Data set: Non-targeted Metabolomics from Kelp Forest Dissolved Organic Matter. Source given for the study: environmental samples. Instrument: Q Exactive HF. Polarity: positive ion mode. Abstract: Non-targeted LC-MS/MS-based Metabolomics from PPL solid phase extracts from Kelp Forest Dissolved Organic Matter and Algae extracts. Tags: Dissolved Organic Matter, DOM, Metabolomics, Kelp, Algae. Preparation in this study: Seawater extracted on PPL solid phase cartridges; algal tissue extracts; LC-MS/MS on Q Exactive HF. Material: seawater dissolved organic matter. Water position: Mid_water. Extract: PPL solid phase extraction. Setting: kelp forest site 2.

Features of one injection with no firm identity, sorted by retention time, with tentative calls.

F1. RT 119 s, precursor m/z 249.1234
Small [up to 20%]: 91.0548 [C7H7+] 119.0860 [C9H11+] 121.0648 [C8H9O+] 129.0696 [C10H9+] 131.0858 [C10H11+] 133.0649 [C9H9O+] 133.1014 [C10H13+] 143.0857 [C11H11+] 144.0806 [C10H10N+] 145.1010 [C11H13+] 147.0804 [C10H11O+] 157.1011 [C12H13+] 158.0972 [C11H12N+] 159.0808 [C11H11O+] 161.0595 [C10H9O2+] 161.0959 [C11H13O+] 162.0916 [C10H12NO+] 172.0750 175.0740 175.1115 [C12H15O+] 185.1093 189.0556 [C11H9O3+] 189.0899 203.0706 [C12H11O3+] 203.1176 [C12H15N2O+] 204.1017 [C12H14NO2+] 205.1351 [C12H17N2O+] 214.0863 [C13H12NO2+] 216.0881 217.0980 [C12H13N2O2+] 231.0385 231.0736 231.1508 232.0963
Large [over 20%]: 231.1133 [C13H15N2O2+] 249.1234 [C13H17N2O3+ (precursor)]
Ion C13H17N2O3+, likely [M+H]+ of C13H16N2O3; structure open. A better scan would help confirm this.

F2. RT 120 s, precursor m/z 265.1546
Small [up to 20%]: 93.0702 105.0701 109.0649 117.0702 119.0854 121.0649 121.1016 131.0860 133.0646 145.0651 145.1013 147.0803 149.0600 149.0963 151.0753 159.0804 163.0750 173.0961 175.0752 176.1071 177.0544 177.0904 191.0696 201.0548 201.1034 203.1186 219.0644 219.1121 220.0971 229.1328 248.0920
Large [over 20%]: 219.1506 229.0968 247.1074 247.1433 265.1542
The ion is C14H21N2O3+. A better scan would help confirm this.

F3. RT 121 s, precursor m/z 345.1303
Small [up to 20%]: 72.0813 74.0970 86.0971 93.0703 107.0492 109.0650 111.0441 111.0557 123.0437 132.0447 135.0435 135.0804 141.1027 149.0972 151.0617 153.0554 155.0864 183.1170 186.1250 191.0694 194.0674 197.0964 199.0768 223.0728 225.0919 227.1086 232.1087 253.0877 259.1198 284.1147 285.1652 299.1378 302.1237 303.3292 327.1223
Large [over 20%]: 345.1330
Small ions: 155.0864 C12H11+, 153.0554 C8H9O3+, 151.0617 C6H7N4O+, 141.1027 C7H13N2O+, 135.0804 C9H11O+, 111.0557 C5H7N2O+, 111.0441 C6H7O2+, 109.0650 C7H9O+, 107.0492 C7H7O+, 93.0703 C7H9+, 86.0971 C5H12N+, 74.0970 C4H12N+, 72.0813 C4H10N+. Possible markers: 86.0971 (leucine or isoleucine immonium).

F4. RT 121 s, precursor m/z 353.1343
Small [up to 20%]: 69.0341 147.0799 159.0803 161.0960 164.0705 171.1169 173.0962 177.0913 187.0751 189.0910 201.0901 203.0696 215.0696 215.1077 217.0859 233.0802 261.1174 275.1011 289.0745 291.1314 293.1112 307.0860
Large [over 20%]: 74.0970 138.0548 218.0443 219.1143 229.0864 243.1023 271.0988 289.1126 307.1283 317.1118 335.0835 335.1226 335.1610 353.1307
Best ion formula, uncertain: C16H21N2O7+. A better scan would help confirm this.

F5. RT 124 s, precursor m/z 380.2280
Small [up to 20%]: 58.0658 [C3H8N+] 60.0814 71.0498 [C4H7O+] 72.0814 74.0970 [C4H12N+] 100.1123 [C6H14N+] 144.1017 [C7H14NO2+] 187.0966 220.7588 236.1495 [C10H22NO5+] 362.1277
Large [over 20%]: 348.2016 [C16H30NO7+]
Best ion formula, uncertain: C17H34NO8+.

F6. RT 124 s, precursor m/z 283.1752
Small [up to 20%]: 74.0971 81.0705 87.0445 93.0704 95.0498 105.0704 111.0442 119.0856 121.0653 135.0807 137.0599 145.1018 147.0807 149.0600 149.0965 151.0764 163.0754 173.0967 176.1076 177.0551 177.0911 177.1129 191.0710 194.1182 219.0658 220.0978 237.1252 265.1187 268.9783
Large [over 20%]: 89.0602 [C4H9O2+ from *CCOCCO] 133.0860 [C6H13O3+ from *CCOCCOCCO]
[M+H]+ of C12H26O7, probably Hexaethylene glycol, OCCOCCOCCOCCOCCOCCO.
Ranked candidates for C12H26O7 [M+H]+: 79% Hexaethylene glycol, OCCOCCOCCOCCOCCOCCO; 21% not listed

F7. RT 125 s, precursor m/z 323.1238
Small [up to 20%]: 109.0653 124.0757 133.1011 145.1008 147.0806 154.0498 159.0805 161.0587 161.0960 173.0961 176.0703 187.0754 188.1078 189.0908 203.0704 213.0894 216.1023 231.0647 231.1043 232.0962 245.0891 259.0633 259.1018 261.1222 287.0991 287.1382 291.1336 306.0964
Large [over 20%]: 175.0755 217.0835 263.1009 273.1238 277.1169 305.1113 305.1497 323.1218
Small ions: 173.0961 C12H13O+, 159.0805 C11H11O+, 154.0498 C7H8NO3+, 147.0806 C10H11O+, 133.1011 C10H13+, 124.0757 C7H10NO+, 109.0653 C7H9O+.

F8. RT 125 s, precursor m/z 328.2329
Small [up to 20%]: 55.0187 [C3H3O+] 69.0342 [C4H5O+] 70.0656 72.0813 82.0657 84.0816 88.0398 107.0858 109.0654 [C7H9O+] 122.0603 124.0760 142.0871 175.0754 177.1122 [C8H17O4+] 192.1048 202.0878 206.0821 218.0837 220.0968 222.1143 236.0923 239.1479 246.1127 247.0953 250.0736 264.0881 282.0970 283.1747 292.0827 292.1187 293.0987 310.0919 310.1293
Large [over 20%]: 74.0970 89.0602 [C4H9O2+] 133.0860 [C6H13O3+]
Best ion formula, uncertain: C14H34NO7+.
